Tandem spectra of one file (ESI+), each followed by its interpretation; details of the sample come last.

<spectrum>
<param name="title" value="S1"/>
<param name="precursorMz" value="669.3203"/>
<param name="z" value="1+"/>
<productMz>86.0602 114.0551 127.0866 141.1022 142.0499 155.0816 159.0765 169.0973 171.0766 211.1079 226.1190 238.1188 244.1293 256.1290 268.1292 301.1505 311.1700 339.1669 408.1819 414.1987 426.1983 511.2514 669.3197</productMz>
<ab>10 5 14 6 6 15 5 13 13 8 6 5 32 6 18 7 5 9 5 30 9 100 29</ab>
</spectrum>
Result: Formula candidates: C28H45N8O11+ 0.19. Fragments with one fitting formula: 171.0766 C7H11N2O3+, 169.0973 C8H13N2O2+, 142.0499 C6H8NO3+, 141.1022 C7H13N2O+, 86.0602 C4H8NO+. Retention 38 s.

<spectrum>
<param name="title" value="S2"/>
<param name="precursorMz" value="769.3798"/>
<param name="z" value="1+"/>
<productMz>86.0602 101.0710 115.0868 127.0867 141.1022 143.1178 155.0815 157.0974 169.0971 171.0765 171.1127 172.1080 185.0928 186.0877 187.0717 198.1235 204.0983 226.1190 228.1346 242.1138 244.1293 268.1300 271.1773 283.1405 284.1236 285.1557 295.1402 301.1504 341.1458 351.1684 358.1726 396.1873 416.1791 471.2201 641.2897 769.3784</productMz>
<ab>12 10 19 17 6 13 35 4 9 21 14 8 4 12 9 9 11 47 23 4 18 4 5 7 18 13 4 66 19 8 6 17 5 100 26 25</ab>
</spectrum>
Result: Fragments with one fitting formula: 172.1080 C7H14N3O2+, 171.1127 C8H15N2O2+, 171.0765 C7H11N2O3+, 169.0971 C8H13N2O2+, 143.1178 C7H15N2O+, 141.1022 C7H13N2O+, 115.0868 C5H11N2O+, 101.0710 C4H9N2O+, 86.0602 C4H8NO+. Retention 45 s.

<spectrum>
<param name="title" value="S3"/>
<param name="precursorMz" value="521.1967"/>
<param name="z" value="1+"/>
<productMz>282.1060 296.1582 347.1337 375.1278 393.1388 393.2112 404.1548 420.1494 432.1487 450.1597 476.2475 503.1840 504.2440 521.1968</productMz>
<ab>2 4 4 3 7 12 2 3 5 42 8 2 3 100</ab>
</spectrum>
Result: Likely formula C20H30N6O9 ([M+Na]+, ion C20H30N6NaO9+). Retention 44 s.
Peak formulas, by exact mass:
521.1968 C20H30N6NaO9+ (precursor)
450.1597 C17H25N5NaO8+ (loss of C3H5NO)
432.1487 C17H23N5NaO7+ (loss of C3H7NO2)
420.1494 C16H23N5NaO7+ (loss of C4H7NO2)
404.1548 C16H23N5NaO6+ (loss of C4H7NO3)
393.2112 C17H30N4NaO5+ (loss of C3N2O4)
393.1388 C15H22N4NaO7+ (loss of C5H8N2O2)
375.1278 C15H20N4NaO6+ (loss of C5H10N2O3)
296.1582 C12H23N3NaO4+
282.1060 C10H17N3NaO5+

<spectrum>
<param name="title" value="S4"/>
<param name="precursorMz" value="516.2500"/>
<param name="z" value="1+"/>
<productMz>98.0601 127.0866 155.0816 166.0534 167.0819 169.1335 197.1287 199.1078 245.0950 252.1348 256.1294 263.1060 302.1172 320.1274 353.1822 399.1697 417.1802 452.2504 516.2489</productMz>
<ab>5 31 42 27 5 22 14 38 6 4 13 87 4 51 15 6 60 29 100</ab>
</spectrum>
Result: Likely formula C22H37N5O7S ([M+H]+, ion C22H38N5O7S+). Retention 44 s.
Peak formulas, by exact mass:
516.2489 C22H38N5O7S+ (precursor)
452.2504 C21H34N5O6+ (loss of CH4OS)
417.1802 C17H29N4O6S+ (loss of C5H9NO)
399.1697 C17H27N4O5S+ (loss of C5H11NO2)
353.1822 C16H25N4O5+ (loss of C6H13NO2S)
302.1172 C12H20N3O4S+
256.1294 C11H18N3O4+
252.1348 C12H18N3O3+
199.1078 C9H15N2O3+
197.1287 C10H17N2O2+
169.1335 C9H17N2O+
167.0819 C8H11N2O2+
166.0534 C5H12NO3S+
98.0601 C5H8NO+

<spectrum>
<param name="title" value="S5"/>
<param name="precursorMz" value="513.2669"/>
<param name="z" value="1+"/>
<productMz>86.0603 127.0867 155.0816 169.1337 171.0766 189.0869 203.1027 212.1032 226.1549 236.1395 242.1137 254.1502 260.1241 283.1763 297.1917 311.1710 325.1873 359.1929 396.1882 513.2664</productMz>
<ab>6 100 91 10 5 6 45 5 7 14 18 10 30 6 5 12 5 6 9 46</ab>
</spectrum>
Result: [M+H]+ of C22H36N6O8; probably CC(C)C(NC(=O)C1CCCN1C(=O)CN)C(=O)NCC(=O)N1CCCC1C(=O)NC(CO)C(=O)O or a near isomer. Likely class: Polypeptides. Retention 45 s.
Structure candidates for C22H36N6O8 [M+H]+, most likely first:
CC(C)C(NC(=O)C1CCCN1C(=O)CN)C(=O)NCC(=O)N1CCCC1C(=O)NC(CO)C(=O)O (0.72)
something else (0.28)
Peak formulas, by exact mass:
513.2664 C22H37N6O8+ (precursor)
396.1882 C17H26N5O6+ (loss of C5H11NO2)
359.1929 C15H27N4O6+ (loss of C7H10N2O2)
325.1873 C15H25N4O4+ (loss of C7H12N2O4)
260.1241 C10H18N3O5+
254.1502 C12H20N3O3+
242.1137 C10H16N3O4+
236.1395 C12H18N3O2+
226.1549 C11H20N3O2+
212.1032 C9H14N3O3+
203.1027 C8H15N2O4+
189.0869 C7H13N2O4+
171.0766 C7H11N2O3+
169.1337 C9H17N2O+
86.0603 C4H8NO+

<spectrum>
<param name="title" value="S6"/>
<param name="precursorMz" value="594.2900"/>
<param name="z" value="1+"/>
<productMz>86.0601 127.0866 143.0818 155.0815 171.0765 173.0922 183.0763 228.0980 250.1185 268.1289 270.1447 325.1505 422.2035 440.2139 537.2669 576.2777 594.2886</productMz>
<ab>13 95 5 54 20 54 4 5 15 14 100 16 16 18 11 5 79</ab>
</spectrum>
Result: Tentatively NCC(=O)N1CCCC1C(=O)N1CC(O)CC1C(=O)NCC(=O)N1CCCC1C(=O)N1CC(O)CC1C(=O)NCC=O or a related isomer (C26H39N7O9, [M+H]+). Retention 46 s.
Peak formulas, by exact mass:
594.2886 C26H40N7O9+ (precursor)
576.2777 C26H38N7O8+ (loss of H2O)
537.2669 C24H37N6O8+ (loss of C2H3NO)
440.2139 C19H30N5O7+ (loss of C7H10N2O2)
422.2035 C19H28N5O6+ (loss of C7H12N2O3)
270.1447 C12H20N3O4+
268.1289 C12H18N3O4+
250.1185 C12H16N3O3+
228.0980 C9H14N3O4+
183.0763 C8H11N2O3+
173.0922 C7H13N2O3+
171.0765 C7H11N2O3+
143.0818 C6H11N2O2+
86.0601 C4H8NO+

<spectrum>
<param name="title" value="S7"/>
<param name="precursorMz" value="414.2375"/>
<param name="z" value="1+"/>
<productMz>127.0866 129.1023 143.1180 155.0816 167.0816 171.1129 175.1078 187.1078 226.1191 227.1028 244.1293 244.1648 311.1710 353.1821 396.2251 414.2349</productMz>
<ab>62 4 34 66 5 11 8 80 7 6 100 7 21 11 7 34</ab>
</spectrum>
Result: Formula candidates: C23H32N3O4+ 0.25. Fragments with one fitting formula: 171.1129 C8H15N2O2+, 167.0816 C8H11N2O2+, 143.1180 C7H15N2O+. Retention 45 s.

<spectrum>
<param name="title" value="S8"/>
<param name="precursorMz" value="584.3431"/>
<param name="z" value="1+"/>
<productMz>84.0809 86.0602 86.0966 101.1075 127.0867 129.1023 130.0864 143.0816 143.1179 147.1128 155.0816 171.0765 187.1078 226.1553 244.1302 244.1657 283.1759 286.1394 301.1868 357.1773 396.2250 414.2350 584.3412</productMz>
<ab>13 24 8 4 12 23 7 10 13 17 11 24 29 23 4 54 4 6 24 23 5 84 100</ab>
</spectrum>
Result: Fragments with one fitting formula: 171.0765 C7H11N2O3+, 147.1128 C6H15N2O2+, 143.1179 C7H15N2O+, 143.0816 C6H11N2O2+, 130.0864 C6H12NO2+, 129.1023 C6H13N2O+, 86.0966 C5H12N+, 86.0602 C4H8NO+, 84.0809 C5H10N+. Retention 45 s.

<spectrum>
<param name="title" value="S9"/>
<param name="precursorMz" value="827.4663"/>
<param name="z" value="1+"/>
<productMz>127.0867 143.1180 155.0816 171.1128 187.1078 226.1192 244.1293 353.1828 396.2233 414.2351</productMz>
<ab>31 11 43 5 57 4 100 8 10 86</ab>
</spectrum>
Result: The ion at 414.2351 would be the monomer if this is a proton-bound dimer. Fragments with one fitting formula: 171.1128 C8H15N2O2+, 143.1180 C7H15N2O+. Retention 42 s.

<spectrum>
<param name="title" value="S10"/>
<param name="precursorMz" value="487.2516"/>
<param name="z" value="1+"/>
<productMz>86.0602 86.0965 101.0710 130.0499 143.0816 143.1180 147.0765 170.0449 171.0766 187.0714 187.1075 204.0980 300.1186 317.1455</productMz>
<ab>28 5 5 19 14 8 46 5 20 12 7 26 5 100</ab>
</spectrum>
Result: Likely formula C20H34N6O8 ([M+H]+, ion C20H35N6O8+). This scan alone may not settle the call. Retention 45 s.
Peak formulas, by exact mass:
317.1455 C12H21N4O6+ (loss of C8H14N2O2)
300.1186 C12H18N3O6+ (loss of C8H17N3O2)
204.0980 C7H14N3O4+
187.1075 C8H15N2O3+
187.0714 C7H11N2O4+
171.0766 C7H11N2O3+
170.0449 C7H8NO4+
147.0765 C5H11N2O3+
143.1180 C7H15N2O+
143.0816 C6H11N2O2+
130.0499 C5H8NO3+
101.0710 C4H9N2O+
86.0965 C5H12N+
86.0602 C4H8NO+

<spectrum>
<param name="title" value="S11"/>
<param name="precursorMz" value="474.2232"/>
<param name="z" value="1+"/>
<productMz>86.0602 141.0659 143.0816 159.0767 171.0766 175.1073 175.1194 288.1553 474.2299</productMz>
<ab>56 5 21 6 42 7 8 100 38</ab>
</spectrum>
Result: Formula candidates: C24H32N3O7+ 0.58. Top candidate: [M+H]+ of C24H31N3O7. Assuming C24H32N3O7+: fragment formulas: 288.1553 C12H22N3O5+, 175.1073 C7H15N2O3+, 171.0766 C7H11N2O3+, 159.0767 C6H11N2O3+, 143.0816 C6H11N2O2+, 141.0659 C6H9N2O2+, 86.0602 C4H8NO+. Retention 39 s.

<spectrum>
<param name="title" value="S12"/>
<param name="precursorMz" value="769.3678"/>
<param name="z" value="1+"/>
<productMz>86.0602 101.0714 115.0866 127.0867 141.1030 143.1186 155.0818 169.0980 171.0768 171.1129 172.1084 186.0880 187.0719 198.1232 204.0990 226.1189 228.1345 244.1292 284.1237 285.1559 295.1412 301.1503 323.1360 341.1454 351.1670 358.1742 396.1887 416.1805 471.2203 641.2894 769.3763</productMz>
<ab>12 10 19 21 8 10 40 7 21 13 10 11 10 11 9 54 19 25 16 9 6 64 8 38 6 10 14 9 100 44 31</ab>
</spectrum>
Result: Fragments with one fitting formula: 172.1084 C7H14N3O2+, 171.1129 C8H15N2O2+, 171.0768 C7H11N2O3+, 115.0866 C5H11N2O+, 101.0714 C4H9N2O+, 86.0602 C4H8NO+. Retention 46 s.

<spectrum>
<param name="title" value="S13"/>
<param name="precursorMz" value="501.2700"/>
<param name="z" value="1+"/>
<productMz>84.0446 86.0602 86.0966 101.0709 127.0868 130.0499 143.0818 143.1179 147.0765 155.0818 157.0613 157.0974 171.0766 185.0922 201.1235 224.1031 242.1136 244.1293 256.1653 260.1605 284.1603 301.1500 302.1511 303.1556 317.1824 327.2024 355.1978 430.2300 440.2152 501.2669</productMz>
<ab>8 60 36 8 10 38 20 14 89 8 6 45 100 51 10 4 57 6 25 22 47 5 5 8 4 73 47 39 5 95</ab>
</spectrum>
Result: Formula candidates: C26H37N4O6+ 0.44. Fragments with one fitting formula: 171.0766 C7H11N2O3+, 157.0974 C7H13N2O2+, 157.0613 C6H9N2O3+, 147.0765 C5H11N2O3+, 143.1179 C7H15N2O+, 143.0818 C6H11N2O2+, 130.0499 C5H8NO3+, 101.0709 C4H9N2O+, 86.0966 C5H12N+, 86.0602 C4H8NO+, 84.0446 C4H6NO+. Retention 45 s.

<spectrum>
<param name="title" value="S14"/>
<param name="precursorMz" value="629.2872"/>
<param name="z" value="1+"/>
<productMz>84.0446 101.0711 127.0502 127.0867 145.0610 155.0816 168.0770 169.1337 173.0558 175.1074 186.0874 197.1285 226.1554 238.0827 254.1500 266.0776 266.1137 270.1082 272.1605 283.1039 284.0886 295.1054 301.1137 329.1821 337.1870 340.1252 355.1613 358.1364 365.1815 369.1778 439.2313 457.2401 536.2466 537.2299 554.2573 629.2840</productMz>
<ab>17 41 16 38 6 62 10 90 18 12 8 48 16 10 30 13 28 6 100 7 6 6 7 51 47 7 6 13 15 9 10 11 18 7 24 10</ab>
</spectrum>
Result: Likely formula C25H40N8O11 ([M+H]+, ion C25H41N8O11+). Retention 48 s.
Structure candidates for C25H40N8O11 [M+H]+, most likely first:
CC(C)C(NC(=O)C1CCCN1C(=O)CNC(=O)C(CCC(N)=O)NC(=O)C(CC(=O)O)NC(=O)CN)C(=O)NCC(=O)O (in silico) (0.17)
something else (0.83)
Peak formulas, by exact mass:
629.2840 C25H41N8O11+ (precursor)
554.2573 C23H36N7O9+ (loss of C2H5NO2)
537.2299 C23H33N6O9+ (loss of C2H8N2O2)
536.2466 C23H34N7O8+ (loss of C2H7NO3)
439.2313 C19H31N6O6+ (loss of C6H10N2O5)
369.1778 C16H25N4O6+
358.1364 C13H20N5O7+
329.1821 C14H25N4O5+
295.1054 C13H11N8O+
283.1039 C11H15N4O5+
272.1605 C12H22N3O4+
270.1082 C11H16N3O5+
266.1137 C12H16N3O4+
266.0776 C11H12N3O5+
254.1500 C12H20N3O3+
238.0827 C10H12N3O4+
226.1554 C11H20N3O2+
197.1285 C10H17N2O2+
186.0874 C7H12N3O3+
175.1074 C7H15N2O3+
173.0558 C6H9N2O4+
169.1337 C9H17N2O+
168.0770 C7H10N3O2+
145.0610 C5H9N2O3+
127.0502 C5H7N2O2+
101.0711 C4H9N2O+
84.0446 C4H6NO+

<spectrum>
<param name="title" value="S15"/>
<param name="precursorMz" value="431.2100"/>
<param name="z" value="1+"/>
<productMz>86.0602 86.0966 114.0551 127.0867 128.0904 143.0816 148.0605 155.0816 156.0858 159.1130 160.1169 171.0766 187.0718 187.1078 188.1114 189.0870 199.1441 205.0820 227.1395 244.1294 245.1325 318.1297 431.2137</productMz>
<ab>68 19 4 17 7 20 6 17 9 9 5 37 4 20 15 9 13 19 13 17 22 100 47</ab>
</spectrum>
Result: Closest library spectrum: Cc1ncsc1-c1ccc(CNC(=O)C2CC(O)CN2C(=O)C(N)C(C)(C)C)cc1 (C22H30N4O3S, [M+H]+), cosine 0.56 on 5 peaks; too weak to name it. Fragments with one fitting formula: 171.0766 C7H11N2O3+, 159.1130 C7H15N2O2+, 148.0605 C5H10NO4+, 143.0816 C6H11N2O2+, 86.0966 C5H12N+, 86.0602 C4H8NO+. Retention 40 s.

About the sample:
Source: Pseudomonas sp. 1606 and Bacillus
MS platform: Q Exactive
Preparation in this study: Bacteria grown on solid KB agar; agar extracts analysed by LC-MS/MS on a Q Exactive.
Time: 24 h
Strain: FZB42
Dataset: Pseud Bac interaction
Accession: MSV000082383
